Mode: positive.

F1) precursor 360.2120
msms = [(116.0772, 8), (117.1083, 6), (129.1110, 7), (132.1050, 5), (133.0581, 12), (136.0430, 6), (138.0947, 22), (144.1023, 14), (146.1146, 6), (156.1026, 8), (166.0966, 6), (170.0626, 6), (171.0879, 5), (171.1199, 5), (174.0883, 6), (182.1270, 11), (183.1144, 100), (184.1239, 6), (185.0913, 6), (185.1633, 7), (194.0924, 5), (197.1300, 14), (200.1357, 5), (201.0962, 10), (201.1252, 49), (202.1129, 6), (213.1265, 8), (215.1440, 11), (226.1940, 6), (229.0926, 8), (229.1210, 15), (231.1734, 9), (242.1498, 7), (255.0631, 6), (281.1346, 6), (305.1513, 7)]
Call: Tentative composition C16H30N3O6+. (p = 0.83). Observed at 2.3 min.
Peak assignments: 144.1023: C7H14NO2+ | 156.1026: C8H14NO2+ | 174.0883: C6H12N3O3+ | 183.1144: C9H15N2O2+ | 194.0924: C9H12N3O2+ | 197.1300: C10H17N2O2+ | 201.1252: C9H17N2O3+ | 215.1440: C15H19O+ | 229.1210: C10H17N2O4+ | 242.1498: C11H20N3O3+
Structure candidates for C16H29N3O6 [M+H]+, most likely first: Asp-Ile-Leu, CCC(C)C(NC(=O)C(N)CC(=O)O)C(=O)NC(CC(C)C)C(=O)O: 14% | not listed: 86%

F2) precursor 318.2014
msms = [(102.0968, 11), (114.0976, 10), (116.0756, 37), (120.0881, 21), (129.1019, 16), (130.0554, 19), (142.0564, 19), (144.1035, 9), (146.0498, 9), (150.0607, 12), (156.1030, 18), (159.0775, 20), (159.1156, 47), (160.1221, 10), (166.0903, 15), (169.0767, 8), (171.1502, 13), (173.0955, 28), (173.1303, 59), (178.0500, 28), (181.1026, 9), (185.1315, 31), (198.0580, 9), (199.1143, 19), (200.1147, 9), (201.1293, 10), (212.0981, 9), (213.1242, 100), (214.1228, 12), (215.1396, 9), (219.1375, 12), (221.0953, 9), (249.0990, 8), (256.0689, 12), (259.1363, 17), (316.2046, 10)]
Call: Tentative composition C14H28N3O5+. This scan alone may not settle the call. Observed at 2.4 min.

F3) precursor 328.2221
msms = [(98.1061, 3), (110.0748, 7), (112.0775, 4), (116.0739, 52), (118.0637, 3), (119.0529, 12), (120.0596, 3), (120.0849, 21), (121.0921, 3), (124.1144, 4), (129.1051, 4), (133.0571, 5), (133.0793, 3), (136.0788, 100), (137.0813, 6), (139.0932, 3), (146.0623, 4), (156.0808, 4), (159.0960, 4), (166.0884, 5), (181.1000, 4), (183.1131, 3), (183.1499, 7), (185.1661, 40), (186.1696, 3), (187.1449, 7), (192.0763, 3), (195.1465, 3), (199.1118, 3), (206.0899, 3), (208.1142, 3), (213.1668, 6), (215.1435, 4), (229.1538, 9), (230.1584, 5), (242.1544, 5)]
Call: The ion is C16H30N3O4+. This scan alone may not settle the call. Some main peaks are unassigned, so the spectrum may be mixed. Observed at 2.4 min.

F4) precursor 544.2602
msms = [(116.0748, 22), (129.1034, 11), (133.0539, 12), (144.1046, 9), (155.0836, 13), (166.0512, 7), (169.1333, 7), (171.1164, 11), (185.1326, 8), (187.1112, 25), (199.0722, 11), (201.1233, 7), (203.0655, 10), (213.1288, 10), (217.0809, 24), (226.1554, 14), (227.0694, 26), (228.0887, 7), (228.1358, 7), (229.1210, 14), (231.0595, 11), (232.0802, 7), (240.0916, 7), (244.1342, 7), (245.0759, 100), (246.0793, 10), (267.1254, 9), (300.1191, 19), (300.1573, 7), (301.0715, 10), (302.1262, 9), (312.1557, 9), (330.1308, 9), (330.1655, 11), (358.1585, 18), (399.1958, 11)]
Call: Tentative composition C23H38N5O10+. (p = 0.58). Observed at 2.4 min.
Peak assignments: 129.1034: C6H13N2O+ | 133.0539: C8H7NO+• | 155.0836: C7H11N2O2+ | 166.0512: C8H8NO3+ | 171.1164: C13H15+ | 185.1326: C14H17+ | 187.1112: C11H13N3+• | 199.0722: C8H11N2O4+ | 213.1288: C15H17O+ | 217.0809: C6H11N5O4+• | 226.1554: C11H20N3O2+ | 227.0694: C12H9N3O2+• | 228.1358: C10H18N3O3+ | 229.1210: C10H17N2O4+ | 232.0802: C4H14N3O8+ | 244.1342: C15H18NO2+ | 300.1191: C12H18N3O6+ | 300.1573: C13H22N3O5+ | 302.1262: C13H20NO7+ | 312.1557: C14H22N3O5+ | 330.1308: C13H20N3O7+ | 358.1585: C10H24N5O9+ | 399.1958: C22H27N2O5+

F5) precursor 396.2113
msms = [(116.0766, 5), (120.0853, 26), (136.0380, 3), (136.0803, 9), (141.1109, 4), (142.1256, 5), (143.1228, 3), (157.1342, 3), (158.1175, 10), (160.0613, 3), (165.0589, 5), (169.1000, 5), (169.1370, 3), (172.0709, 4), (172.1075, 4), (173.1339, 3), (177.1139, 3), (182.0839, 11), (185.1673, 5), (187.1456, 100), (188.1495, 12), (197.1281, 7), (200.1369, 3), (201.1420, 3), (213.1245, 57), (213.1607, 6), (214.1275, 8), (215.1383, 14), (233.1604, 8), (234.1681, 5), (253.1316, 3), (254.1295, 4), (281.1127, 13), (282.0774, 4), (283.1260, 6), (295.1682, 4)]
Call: Tentative composition C19H30N3O6+. (p = 0.62). Observed at 2.4 min.
Peak assignments: 158.1175: C8H16NO2+ | 182.0839: C12H10N2+• | 185.1673: C10H21N2O+ | 187.1456: C9H19N2O2+ | 197.1281: C10H17N2O2+ | 213.1245: C10H17N2O3+ | 213.1607: C11H21N2O2+ | 281.1127: C13H17N2O5+ | 295.1682: C15H23N2O4+
Structure candidates for C19H29N3O6 [M+H]+, most likely first: Thr-Ile-Tyr, CCC(C)C(NC(=O)C(N)C(C)O)C(=O)NC(Cc1ccc(O)cc1)C(=O)O: 10% | Thr-Leu-Tyr, CC(C)CC(NC(=O)C(N)C(C)O)C(=O)NC(Cc1ccc(O)cc1)C(=O)O: 5% | not listed: 85%

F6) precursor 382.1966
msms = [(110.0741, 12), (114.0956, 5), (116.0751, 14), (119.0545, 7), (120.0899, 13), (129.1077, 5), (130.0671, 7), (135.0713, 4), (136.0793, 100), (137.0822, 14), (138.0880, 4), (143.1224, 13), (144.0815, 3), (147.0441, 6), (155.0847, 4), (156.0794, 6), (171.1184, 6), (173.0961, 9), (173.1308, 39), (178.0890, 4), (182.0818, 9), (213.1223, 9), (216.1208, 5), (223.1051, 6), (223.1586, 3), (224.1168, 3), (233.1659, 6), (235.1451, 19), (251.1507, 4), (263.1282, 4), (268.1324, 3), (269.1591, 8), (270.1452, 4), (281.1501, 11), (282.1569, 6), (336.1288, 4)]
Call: Tentative composition C18H28N3O6+. Some main peaks are unassigned, so the spectrum may be mixed. Observed at 2.5 min.

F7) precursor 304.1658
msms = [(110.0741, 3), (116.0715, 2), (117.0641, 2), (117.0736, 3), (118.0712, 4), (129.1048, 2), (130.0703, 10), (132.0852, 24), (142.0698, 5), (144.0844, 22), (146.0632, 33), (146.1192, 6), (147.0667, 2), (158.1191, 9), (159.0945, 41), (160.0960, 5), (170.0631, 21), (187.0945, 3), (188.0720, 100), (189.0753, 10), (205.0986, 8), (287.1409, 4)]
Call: The ion is C16H22N3O3+. This scan alone may not settle the call. Some main peaks are unassigned, so the spectrum may be mixed. Observed at 2.5 min.

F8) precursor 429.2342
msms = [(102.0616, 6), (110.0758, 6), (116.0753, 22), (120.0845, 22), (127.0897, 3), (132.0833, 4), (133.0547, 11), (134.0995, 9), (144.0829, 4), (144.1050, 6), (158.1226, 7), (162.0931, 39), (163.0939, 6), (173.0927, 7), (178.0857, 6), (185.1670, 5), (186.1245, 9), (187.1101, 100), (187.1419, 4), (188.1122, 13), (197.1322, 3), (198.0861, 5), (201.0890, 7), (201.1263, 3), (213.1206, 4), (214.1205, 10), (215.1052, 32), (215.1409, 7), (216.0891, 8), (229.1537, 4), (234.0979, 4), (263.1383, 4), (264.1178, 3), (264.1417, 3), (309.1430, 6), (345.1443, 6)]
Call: Tentative composition C19H33N4O7+. (p = 0.54). Observed at 2.5 min.
Peak assignments: 162.0931: C10H12NO+ | 173.0927: C7H13N2O3+ | 185.1670: C10H21N2O+ | 186.1245: C8H16N3O2+ | 187.1101: C8H15N2O3+ | 201.0890: C8H13N2O4+ | 213.1206: C5H17N4O5+ | 214.1205: C9H16N3O3+ | 215.1052: C9H15N2O4+ | 215.1409: C10H19N2O3+ | 216.0891: C9H14NO5+ | 234.0979: C9H16NO6+ | 309.1430: C10H21N4O7+ | 345.1443: C13H21N4O7+ loss of C6H12

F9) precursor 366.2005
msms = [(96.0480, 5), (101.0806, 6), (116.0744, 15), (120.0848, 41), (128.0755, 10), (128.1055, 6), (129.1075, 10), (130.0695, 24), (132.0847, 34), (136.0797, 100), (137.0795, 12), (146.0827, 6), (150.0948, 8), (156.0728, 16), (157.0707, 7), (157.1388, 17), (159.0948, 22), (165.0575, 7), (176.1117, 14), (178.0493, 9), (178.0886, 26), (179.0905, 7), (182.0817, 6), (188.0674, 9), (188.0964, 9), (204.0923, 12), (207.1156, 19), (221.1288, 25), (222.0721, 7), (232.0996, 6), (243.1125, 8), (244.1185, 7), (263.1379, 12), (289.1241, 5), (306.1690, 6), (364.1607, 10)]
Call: Tentative composition C18H28N3O5+. This scan alone may not settle the call. Some main peaks are unassigned, so the spectrum may be mixed. Observed at 2.5 min.

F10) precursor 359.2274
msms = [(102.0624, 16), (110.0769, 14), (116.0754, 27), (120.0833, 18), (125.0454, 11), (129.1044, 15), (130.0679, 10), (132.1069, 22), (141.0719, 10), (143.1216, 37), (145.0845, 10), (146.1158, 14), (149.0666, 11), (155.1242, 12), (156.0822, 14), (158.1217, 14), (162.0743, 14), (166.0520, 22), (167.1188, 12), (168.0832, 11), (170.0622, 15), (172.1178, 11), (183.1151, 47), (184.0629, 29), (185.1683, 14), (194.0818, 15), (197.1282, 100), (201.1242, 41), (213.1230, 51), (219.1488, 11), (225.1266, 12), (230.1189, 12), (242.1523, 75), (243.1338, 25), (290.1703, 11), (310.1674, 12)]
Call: Tentative composition C16H31N4O5+. The call may need more than this one scan. (p = 0.58). Observed at 2.6 min.
Peak assignments: 141.0719: C11H9+ | 156.0822: C11H10N+ | 166.0520: C8H8NO3+ | 167.1188: C9H15N2O+ | 170.0622: C11H8NO+ | 183.1151: C9H15N2O2+ | 184.0629: C8H10NO4+ | 194.0818: C10H12NO3+ | 197.1282: C10H17N2O2+ | 201.1242: C9H17N2O3+ | 213.1230: C10H17N2O3+ | 219.1488: C13H19N2O+ | 225.1266: C14H15N3+• | 230.1189: C14H16NO2+ | 242.1523: C11H20N3O3+ | 243.1338: C11H19N2O4+ | 290.1703: C12H24N3O5+ loss of C4H7N

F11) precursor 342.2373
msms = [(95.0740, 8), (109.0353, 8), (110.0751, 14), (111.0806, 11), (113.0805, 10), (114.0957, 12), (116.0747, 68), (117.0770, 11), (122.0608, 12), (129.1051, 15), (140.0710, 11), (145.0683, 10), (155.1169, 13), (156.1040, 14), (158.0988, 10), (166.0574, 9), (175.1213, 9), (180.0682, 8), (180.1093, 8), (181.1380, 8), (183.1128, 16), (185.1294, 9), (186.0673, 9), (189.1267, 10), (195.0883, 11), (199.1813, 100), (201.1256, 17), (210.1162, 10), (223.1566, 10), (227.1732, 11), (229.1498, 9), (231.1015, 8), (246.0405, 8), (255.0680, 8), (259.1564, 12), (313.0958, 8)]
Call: Ion C17H32N3O4+, likely [M+H]+ of C17H31N3O4; structure open. This scan alone may not settle the call. (p = 0.76). Observed at 2.7 min.
Peak assignments: 111.0806: C7H11O+ | 122.0608: C7H8NO+ | 140.0710: C7H10NO2+ | 156.1040: C8H14NO2+ | 183.1128: C9H15N2O2+ | 185.1294: C9H17N2O2+ | 199.1813: C11H23N2O+ | 201.1256: C9H17N2O3+ | 210.1162: C14H14N2+• | 223.1566: C13H21NO2+• | 259.1564: C16H21NO2+•
Structure candidates for C17H31N3O4 [M+H]+, most likely first: Ile-Ile-Pro, CCC(C)C(N)C(=O)NC(C(=O)N1CCCC1C(=O)O)C(C)CC: 19% | Ile-Leu-Pro, CCC(C)C(N)C(=O)NC(CC(C)C)C(=O)N1CCCC1C(=O)O: 16% | Leu-Leu-Pro, CC(C)CC(N)C(=O)NC(CC(C)C)C(=O)N1CCCC1C(=O)O: 6% | Leu-Ile-Pro, CCC(C)C(NC(=O)C(N)CC(C)C)C(=O)N1CCCC1C(=O)O: 5% | not listed: 54%

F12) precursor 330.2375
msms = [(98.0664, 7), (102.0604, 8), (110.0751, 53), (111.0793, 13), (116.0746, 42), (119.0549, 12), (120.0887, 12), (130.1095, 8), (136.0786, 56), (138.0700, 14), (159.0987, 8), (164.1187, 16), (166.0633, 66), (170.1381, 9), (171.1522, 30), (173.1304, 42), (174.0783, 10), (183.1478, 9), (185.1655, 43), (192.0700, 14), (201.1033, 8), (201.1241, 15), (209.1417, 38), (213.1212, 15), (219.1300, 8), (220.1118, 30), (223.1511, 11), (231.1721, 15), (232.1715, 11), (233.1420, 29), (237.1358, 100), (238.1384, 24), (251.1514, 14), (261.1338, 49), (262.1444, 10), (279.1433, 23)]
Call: Ion C16H32N3O4+, likely [M+H]+ of C16H31N3O4; structure open. (p = 0.79). Observed at 2.7 min.
Peak assignments: 164.1187: C9H14N3+ | 173.1304: C8H17N2O2+ | 174.0783: C7H12NO4+ | 185.1655: C10H21N2O+ | 201.1241: C9H17N2O3+ | 209.1417: C12H19NO2+• | 231.1721: C11H23N2O3+ loss of C5H9NO | 232.1715: C15H22NO+ loss of CH10N2O3 | 233.1420: C14H19NO2+• | 237.1358: C13H19NO3+• | 251.1514: C14H21NO3+•

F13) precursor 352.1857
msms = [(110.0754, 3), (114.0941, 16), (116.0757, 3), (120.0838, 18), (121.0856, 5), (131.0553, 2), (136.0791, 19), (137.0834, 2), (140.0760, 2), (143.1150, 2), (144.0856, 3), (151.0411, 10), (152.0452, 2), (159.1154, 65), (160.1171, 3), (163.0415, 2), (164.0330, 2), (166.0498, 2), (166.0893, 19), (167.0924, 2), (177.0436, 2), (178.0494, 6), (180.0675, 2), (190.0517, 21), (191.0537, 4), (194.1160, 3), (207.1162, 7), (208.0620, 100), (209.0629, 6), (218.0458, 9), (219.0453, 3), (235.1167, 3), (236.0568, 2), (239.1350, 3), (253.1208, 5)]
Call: The ion is C17H26N3O5+. This scan alone may not settle the call. Observed at 2.7 min.

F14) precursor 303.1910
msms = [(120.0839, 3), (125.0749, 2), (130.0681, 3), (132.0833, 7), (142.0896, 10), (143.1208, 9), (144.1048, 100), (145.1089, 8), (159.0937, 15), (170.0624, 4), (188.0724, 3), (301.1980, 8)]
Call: Tentative composition C14H27N2O5+. This scan alone may not settle the call. Some main peaks are unassigned, so the spectrum may be mixed. Observed at 2.7 min.

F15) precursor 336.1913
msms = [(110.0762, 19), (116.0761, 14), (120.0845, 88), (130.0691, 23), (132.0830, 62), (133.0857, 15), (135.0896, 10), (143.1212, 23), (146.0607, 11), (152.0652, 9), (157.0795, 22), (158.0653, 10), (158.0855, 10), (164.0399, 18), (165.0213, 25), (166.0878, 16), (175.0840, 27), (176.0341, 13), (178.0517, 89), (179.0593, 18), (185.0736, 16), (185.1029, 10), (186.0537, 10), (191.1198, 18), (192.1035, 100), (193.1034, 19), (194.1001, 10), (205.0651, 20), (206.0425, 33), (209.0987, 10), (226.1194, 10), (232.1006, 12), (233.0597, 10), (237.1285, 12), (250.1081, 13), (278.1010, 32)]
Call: The ion is C17H26N3O4+. This scan alone may not settle the call. Some main peaks are unassigned, so the spectrum may be mixed. Observed at 2.8 min.

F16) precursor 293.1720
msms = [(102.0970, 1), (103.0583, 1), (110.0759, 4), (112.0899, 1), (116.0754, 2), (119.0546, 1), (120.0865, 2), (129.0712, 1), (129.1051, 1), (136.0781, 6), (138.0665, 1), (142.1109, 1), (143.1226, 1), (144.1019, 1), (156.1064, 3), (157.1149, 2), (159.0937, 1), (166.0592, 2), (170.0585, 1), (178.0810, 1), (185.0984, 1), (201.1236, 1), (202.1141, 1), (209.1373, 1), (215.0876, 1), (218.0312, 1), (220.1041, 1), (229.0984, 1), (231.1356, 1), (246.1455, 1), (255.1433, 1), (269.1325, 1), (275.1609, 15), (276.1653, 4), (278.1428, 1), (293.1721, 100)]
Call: Tentative composition C15H26NaO4+. Observed at 2.8 min.

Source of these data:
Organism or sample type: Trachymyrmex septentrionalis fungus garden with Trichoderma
Instrument: impact
Sample metadata: material: fungus garden; treatment: Trichoderma sp. JKS1884; extract: dichloromethane-methanol 2:1
Study: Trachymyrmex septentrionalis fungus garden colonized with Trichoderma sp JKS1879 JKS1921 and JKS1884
Keywords: Fungus garden, Trichoderma
